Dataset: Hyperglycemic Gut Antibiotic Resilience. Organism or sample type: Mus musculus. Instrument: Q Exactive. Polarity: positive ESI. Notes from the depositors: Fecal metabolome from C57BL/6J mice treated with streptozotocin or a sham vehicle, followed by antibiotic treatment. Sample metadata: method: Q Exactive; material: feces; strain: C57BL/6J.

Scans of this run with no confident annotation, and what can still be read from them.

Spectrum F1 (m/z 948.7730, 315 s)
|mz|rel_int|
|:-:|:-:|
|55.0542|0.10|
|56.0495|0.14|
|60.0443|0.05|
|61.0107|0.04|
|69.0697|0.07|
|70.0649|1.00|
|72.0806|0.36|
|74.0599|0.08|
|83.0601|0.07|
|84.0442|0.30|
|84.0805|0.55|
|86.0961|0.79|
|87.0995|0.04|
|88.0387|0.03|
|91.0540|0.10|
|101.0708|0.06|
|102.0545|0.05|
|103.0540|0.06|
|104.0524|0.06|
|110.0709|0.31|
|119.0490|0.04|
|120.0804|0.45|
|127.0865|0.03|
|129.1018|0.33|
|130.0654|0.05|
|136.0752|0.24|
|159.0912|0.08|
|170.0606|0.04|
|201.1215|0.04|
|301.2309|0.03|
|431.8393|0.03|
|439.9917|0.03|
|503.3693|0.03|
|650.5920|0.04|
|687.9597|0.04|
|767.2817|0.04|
Small ions: 159.0912 C10H11N2+, 120.0804 C8H10N+, 110.0709 C5H8N3+, 103.0540 C8H7+, 102.0545 C4H8NO2+, 101.0708 C4H9N2O+, 91.0540 C7H7+, 86.0961 C5H12N+, 84.0805 C5H10N+, 84.0442 C4H6NO+, 83.0601 C4H7N2+, 74.0599 C3H8NO+, 72.0806 C4H10N+, 70.0649 C4H8N+, 69.0697 C5H9+, 56.0495 C3H6N+, 55.0542 C4H7+. Possible markers: 120.0804 (phenylalanine immonium), 110.0709 (histidine immonium), 86.0961 (leucine or isoleucine immonium). No confident formula. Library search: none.

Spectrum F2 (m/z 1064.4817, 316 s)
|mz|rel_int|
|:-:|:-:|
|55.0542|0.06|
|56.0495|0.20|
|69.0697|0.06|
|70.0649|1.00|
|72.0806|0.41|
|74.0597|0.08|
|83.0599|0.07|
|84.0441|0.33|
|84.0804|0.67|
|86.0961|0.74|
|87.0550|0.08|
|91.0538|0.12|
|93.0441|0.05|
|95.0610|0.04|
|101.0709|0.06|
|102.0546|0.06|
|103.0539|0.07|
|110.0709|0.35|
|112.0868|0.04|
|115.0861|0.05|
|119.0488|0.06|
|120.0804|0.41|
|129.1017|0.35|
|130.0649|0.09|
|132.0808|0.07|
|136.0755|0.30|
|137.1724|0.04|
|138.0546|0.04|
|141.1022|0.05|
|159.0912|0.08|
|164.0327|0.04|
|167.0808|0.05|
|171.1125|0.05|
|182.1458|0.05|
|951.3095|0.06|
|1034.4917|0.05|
Small ions: 159.0912 C10H11N2+, 141.1022 C7H13N2O+, 136.0755 C8H10NO+, 132.0808 C9H10N+, 130.0649 C9H8N+, 120.0804 C8H10N+, 110.0709 C5H8N3+, 103.0539 C8H7+, 102.0546 C4H8NO2+, 101.0709 C4H9N2O+, 93.0441 C5H5N2+, 91.0538 C7H7+, 87.0550 C3H7N2O+, 86.0961 C5H12N+, 84.0804 C5H10N+, 84.0441 C4H6NO+, 83.0599 C4H7N2+, 74.0597 C3H8NO+, 72.0806 C4H10N+, 70.0649 C4H8N+, 69.0697 C5H9+, 56.0495 C3H6N+, 55.0542 C4H7+. Possible markers: 136.0755 (tyrosine immonium), 120.0804 (phenylalanine immonium), 110.0709 (histidine immonium). No confident formula. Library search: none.

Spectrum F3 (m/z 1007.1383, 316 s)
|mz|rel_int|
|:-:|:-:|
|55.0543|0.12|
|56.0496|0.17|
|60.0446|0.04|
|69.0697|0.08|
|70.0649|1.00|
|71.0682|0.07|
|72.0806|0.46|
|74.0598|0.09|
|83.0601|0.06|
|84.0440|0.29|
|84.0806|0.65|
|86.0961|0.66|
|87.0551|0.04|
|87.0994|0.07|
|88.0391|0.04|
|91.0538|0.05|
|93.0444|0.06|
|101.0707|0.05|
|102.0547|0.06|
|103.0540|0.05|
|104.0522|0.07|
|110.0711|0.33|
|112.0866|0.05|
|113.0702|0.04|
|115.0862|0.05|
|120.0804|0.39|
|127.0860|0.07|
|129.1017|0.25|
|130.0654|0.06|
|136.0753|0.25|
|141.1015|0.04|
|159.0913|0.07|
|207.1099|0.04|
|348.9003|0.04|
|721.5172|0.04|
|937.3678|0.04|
Small ions: 159.0913 C10H11N2+, 130.0654 C9H8N+, 120.0804 C8H10N+, 115.0862 C5H11N2O+, 103.0540 C8H7+, 102.0547 C4H8NO2+, 101.0707 C4H9N2O+, 93.0444 C5H5N2+, 91.0538 C7H7+, 86.0961 C5H12N+, 84.0806 C5H10N+, 84.0440 C4H6NO+, 83.0601 C4H7N2+, 74.0598 C3H8NO+, 72.0806 C4H10N+, 70.0649 C4H8N+, 69.0697 C5H9+, 56.0496 C3H6N+, 55.0543 C4H7+. Possible markers: 120.0804 (phenylalanine immonium), 86.0961 (leucine or isoleucine immonium), 84.0806 (lysine or pipecolate immonium). No confident formula. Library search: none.
